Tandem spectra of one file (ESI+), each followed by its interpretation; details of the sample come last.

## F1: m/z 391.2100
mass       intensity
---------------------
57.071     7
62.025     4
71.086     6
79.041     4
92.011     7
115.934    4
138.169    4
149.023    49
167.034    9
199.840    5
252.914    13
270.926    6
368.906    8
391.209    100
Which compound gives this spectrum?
Tentative composition C20H32NaO6+. Confidence 0.68. Eluted at 152 s.
Structure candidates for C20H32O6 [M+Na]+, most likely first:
Rhomotoxin, CC1(O)CC23CC(O)C4(O)C(C5OC5C4(C)C)C(C)(O)C2CCC1C3O: 0.17
none of these: 0.83
Peak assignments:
57.071: C4H9+
71.086: C5H11+
149.023: C8H5O3+
167.034: C8H7O4+
391.209: C20H32NaO6+ precursor

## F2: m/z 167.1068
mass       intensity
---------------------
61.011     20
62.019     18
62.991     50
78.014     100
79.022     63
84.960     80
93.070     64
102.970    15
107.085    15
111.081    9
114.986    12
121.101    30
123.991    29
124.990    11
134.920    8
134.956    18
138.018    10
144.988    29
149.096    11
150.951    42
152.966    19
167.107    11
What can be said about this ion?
C10H15O2+; most likely C10H14O2 as [M+H]+. No structure assigned. Much of the strong signal is not assigned to this ion. Eluted at 153 s.

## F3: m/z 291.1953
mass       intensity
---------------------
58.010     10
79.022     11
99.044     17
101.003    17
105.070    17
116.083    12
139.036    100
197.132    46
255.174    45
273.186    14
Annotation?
Mass differences fit H2O to 273.186, 2 H2O to 255.174. Low-mass fragments fit 105.070 C8H9+. Eluted at 176 s.

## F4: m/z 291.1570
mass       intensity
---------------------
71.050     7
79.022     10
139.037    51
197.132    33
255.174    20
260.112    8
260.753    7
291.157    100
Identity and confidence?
Tentative composition C15H24NaO4+. Confidence 0.51. Eluted at 176 s.
Peak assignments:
71.050: C4H7O+
139.037: C5H8NaO3+
197.132: C15H17+ (H7NaO4 lost)
291.157: C15H24NaO4+ precursor

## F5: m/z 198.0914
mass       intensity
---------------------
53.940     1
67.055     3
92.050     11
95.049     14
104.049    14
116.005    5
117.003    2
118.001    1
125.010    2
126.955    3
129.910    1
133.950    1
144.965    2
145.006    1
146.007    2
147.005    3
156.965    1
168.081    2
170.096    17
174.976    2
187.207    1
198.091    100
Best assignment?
Tentative composition C13H12NO+. The call may need more than this one scan. Confidence 0.76. Eluted at 181 s.
Structure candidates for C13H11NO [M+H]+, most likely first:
N,N-diphenylformamide, O=CN(c1ccccc1)c1ccccc1: 0.48
none of these: 0.52
Peak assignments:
67.055: C5H7+
92.050: C6H6N+
95.049: C6H7O+
104.049: C7H6N+ (C6H6O lost)
168.081: C12H10N+ (CH2O lost)
170.096: C12H12N+ (CO lost)
198.091: C13H12NO+ precursor

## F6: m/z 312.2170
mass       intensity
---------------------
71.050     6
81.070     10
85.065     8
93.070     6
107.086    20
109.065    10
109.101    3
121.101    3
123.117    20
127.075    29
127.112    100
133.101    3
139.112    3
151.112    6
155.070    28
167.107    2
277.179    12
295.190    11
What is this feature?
C17H30NO4+; most likely C17H26O4 as [M+NH4]+. No structure assigned. Confidence 0.86. Eluted at 184 s.
Peak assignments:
71.050: C4H7O+
81.070: C6H9+
85.065: C5H9O+
93.070: C7H9+
107.086: C8H11+
109.065: C7H9O+
123.117: C9H15+
127.075: C7H11O2+
127.112: C8H15O+
151.112: C10H15O+
155.070: C8H11O3+
277.179: C17H25O3+ (H2O + NH3 lost)
295.190: C17H27O4+ (NH3 lost)

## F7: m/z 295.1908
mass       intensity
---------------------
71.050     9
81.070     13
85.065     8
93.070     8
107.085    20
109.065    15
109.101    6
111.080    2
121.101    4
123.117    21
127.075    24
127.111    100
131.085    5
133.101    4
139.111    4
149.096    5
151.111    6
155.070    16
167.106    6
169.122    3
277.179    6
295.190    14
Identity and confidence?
C17H27O4+; most likely C17H26O4 as [M+H]+. No structure assigned. Confidence 0.83. Eluted at 185 s.
Peak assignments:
71.050: C4H7O+
81.070: C6H9+
85.065: C5H9O+
93.070: C7H9+
107.085: C8H11+
109.065: C7H9O+
109.101: C8H13+
121.101: C9H13+
123.117: C9H15+
127.075: C7H11O2+
127.111: C8H15O+
131.085: C10H11+
133.101: C10H13+
149.096: C10H13O+
151.111: C10H15O+
155.070: C8H11O3+
167.106: C10H15O2+
277.179: C17H25O3+ (H2O lost)
295.190: C17H27O4+ precursor

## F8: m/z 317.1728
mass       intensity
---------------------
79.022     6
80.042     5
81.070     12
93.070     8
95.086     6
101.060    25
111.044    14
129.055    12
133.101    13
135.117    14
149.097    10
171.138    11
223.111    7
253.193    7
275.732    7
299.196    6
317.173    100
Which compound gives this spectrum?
Tentative composition C17H26NaO4+. Another ion of the same compound would help confirm this. Confidence 0.78. Eluted at 189 s.
Peak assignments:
81.070: C6H9+
93.070: C7H9+
95.086: C7H11+
101.060: C5H9O2+
111.044: C6H7O2+
129.055: C6H9O3+
133.101: C10H13+
135.117: C10H15+
149.097: C10H13O+
171.138: C10H19O2+
317.173: C17H26NaO4+ precursor

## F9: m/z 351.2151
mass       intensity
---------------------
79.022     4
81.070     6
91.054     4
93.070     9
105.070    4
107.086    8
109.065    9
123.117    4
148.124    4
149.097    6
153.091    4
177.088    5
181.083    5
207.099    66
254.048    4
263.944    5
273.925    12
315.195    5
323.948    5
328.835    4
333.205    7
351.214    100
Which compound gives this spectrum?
Tentative composition C20H31O5+. This scan alone may not settle the call. Eluted at 192 s.

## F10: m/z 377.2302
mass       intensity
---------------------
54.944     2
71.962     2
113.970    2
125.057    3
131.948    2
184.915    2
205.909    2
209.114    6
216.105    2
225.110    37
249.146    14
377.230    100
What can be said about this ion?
Tentative composition C20H34NaO5+. Confidence 0.66. Eluted at 214 s.
Peak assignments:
125.057: C5H10NaO2+
209.114: C10H18NaO3+
225.110: C10H18NaO4+
249.146: C13H22NaO3+
377.230: C20H34NaO5+ precursor

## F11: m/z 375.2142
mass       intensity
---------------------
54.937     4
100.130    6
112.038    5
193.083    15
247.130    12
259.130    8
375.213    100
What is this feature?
Tentative composition C20H32NaO5+. Confidence 0.76. Eluted at 222 s.
Peak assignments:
193.083: C9H14NaO3+
247.130: C13H20NaO3+
259.130: C14H20NaO3+
375.213: C20H32NaO5+ precursor

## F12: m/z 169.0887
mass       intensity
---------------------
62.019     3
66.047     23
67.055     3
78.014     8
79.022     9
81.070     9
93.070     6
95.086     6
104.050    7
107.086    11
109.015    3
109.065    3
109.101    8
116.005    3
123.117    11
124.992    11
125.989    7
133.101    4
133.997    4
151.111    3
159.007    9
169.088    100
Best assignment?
Low-mass fragments fit 104.050 C7H6N+. Eluted at 223 s.

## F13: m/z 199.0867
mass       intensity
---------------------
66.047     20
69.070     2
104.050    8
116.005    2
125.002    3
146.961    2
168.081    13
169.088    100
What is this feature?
Tentatively N-Nitrosodiphenylamine, O=NN(c1ccccc1)c1ccccc1 (C12H10N2O, [M+H]+). Eluted at 224 s.

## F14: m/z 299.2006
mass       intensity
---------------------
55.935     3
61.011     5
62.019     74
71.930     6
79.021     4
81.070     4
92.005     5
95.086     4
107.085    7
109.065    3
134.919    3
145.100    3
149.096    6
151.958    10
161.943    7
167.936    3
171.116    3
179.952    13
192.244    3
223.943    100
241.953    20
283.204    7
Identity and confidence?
Tentative composition C20H27O2+. The call may need more than this one scan. Much of the strong signal is not assigned to this ion. Eluted at 229 s.

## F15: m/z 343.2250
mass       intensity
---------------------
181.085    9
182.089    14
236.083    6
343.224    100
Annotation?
The ion is C20H32NaO3+. Another ion of the same compound would help confirm this. Eluted at 237 s.

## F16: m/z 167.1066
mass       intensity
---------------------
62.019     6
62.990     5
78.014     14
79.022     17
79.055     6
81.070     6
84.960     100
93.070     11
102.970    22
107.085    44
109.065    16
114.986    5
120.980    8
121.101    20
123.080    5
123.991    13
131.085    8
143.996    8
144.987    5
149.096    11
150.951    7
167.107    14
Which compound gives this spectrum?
C10H15O2+; most likely C10H14O2 as [M+H]+. No structure assigned. Much of the strong signal is not assigned to this ion. Eluted at 240 s.

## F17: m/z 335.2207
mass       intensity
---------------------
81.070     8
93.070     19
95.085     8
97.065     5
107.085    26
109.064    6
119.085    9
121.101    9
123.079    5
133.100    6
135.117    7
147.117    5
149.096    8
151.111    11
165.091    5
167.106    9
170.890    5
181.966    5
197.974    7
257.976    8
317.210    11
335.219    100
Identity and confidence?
C20H31O4+; most likely C20H30O4 as [M+H]+. No structure assigned. Confidence 0.84. Eluted at 251 s.
Peak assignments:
81.070: C6H9+
93.070: C7H9+
95.085: C7H11+
97.065: C6H9O+
107.085: C8H11+
109.064: C7H9O+
119.085: C9H11+
121.101: C9H13+
123.079: C8H11O+
133.100: C10H13+
135.117: C10H15+
147.117: C11H15+
149.096: C10H13O+
151.111: C10H15O+
165.091: C10H13O2+
167.106: C10H15O2+
317.210: C20H29O3+ (H2O lost)
335.219: C20H31O4+ precursor

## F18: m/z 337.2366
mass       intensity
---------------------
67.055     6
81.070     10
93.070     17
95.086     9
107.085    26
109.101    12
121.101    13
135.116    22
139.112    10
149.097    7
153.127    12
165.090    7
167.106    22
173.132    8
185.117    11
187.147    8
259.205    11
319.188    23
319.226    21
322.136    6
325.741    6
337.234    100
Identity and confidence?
C20H33O4+; most likely C20H32O4 as [M+H]+. No structure assigned. Confidence 0.83. Eluted at 253 s.
Peak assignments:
67.055: C5H7+
81.070: C6H9+
93.070: C7H9+
95.086: C7H11+
107.085: C8H11+
109.101: C8H13+
121.101: C9H13+
135.116: C10H15+
139.112: C9H15O+
149.097: C10H13O+
153.127: C10H17O+
165.090: C10H13O2+
167.106: C10H15O2+
173.132: C13H17+
185.117: C10H17O3+
187.147: C14H19+
259.205: C18H27O+ (C2H6O3 lost)
319.226: C20H31O3+ (H2O lost)
337.234: C20H33O4+ precursor

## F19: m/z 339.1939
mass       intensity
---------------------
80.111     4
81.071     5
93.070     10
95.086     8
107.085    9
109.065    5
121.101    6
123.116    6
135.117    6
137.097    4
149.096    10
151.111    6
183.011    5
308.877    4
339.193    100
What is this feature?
Tentative composition C20H28NaO3+. The call may need more than this one scan. Confidence 0.59. Eluted at 254 s.
Peak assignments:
81.071: C6H9+
93.070: C7H9+
95.086: C7H11+
107.085: C8H11+
109.065: C7H9O+
121.101: C9H13+
123.116: C9H15+
135.117: C10H15+
137.097: C9H13O+
149.096: C10H13O+
151.111: C10H15O+
339.193: C20H28NaO3+ precursor

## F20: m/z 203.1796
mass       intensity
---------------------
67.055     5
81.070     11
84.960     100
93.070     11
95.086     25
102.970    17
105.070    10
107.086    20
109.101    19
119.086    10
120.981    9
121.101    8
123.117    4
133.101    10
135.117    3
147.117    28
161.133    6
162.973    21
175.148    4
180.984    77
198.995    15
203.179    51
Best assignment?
The ion is C15H23+. Much of the strong signal is not assigned to this ion. Eluted at 257 s.

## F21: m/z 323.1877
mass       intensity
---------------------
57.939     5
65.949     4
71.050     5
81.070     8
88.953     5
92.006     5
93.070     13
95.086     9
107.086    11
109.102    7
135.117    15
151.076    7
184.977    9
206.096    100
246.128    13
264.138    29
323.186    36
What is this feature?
Low-mass fragments fit 135.117 C10H15+, 109.102 C8H13+, 107.086 C8H11+, 95.086 C7H11+, 93.070 C7H9+, 81.070 C6H9+. Ranked ion formulas (unconfirmed): C19H23N4O+ 0.19. Eluted at 266 s.

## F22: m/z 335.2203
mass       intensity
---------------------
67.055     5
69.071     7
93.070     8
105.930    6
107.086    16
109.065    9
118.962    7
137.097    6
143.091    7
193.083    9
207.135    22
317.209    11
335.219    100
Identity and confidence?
Mass differences fit H2O to 317.209. Low-mass fragments fit 137.097 C9H13O+, 107.086 C8H11+, 93.070 C7H9+, 69.071 C5H9+, 67.055 C5H7+. Ranked ion formulas (unconfirmed): C15H31N2O6+ 0.44; C18H32NaO4+ 0.13. Eluted at 274 s.

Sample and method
MS platform: LTQ Orbitrap
Preparation in this study: Purified compounds analysed on an LTQ Orbitrap in positive mode.
Sample metadata: material: purified plant natural compounds; run type: standard; method: LTQ Orbitrap, positive mode
Dataset: MSMS-Chooser-[PF077-STDS-01]
Tags: Natural Products, Plant isolated compounds
